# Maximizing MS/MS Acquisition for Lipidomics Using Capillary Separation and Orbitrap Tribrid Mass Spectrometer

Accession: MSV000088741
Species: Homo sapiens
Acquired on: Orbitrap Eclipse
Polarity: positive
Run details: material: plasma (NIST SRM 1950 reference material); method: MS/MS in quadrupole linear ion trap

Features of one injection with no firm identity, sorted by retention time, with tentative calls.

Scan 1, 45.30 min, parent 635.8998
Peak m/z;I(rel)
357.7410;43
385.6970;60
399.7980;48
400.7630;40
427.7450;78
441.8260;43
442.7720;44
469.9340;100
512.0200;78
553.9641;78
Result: Reads as inorganic or metal-containing ion.

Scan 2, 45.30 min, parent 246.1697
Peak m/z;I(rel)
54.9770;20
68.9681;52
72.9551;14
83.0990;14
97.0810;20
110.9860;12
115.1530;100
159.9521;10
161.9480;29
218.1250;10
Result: Tentative composition C12H24NO4+. A better scan would help confirm this. Some main peaks are unassigned, so the spectrum may be mixed.

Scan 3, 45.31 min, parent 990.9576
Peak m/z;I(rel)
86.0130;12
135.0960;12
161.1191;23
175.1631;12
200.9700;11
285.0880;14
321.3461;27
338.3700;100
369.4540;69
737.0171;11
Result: Unknown.

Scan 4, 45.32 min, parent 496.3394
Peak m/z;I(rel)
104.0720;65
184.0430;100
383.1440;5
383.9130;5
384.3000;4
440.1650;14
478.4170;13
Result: Tentative composition C24H51NO7P+.

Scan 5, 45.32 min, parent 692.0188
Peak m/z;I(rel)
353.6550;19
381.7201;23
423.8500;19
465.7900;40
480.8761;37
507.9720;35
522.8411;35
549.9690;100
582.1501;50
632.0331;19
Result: Reads as inorganic or metal-containing ion.

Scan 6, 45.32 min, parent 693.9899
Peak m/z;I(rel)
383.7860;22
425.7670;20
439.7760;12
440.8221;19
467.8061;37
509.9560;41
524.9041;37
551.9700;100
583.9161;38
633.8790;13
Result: Reads as inorganic or metal-containing ion.

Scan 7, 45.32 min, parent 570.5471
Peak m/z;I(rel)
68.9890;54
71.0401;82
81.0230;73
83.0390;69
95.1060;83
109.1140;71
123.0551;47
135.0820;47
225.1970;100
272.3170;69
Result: No annotation.

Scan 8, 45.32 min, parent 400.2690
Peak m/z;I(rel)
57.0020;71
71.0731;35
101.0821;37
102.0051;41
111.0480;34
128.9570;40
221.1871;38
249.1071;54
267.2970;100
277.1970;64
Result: Tentative composition C21H38NO6+. A better scan would help confirm this. Some main peaks are unassigned, so the spectrum may be mixed.
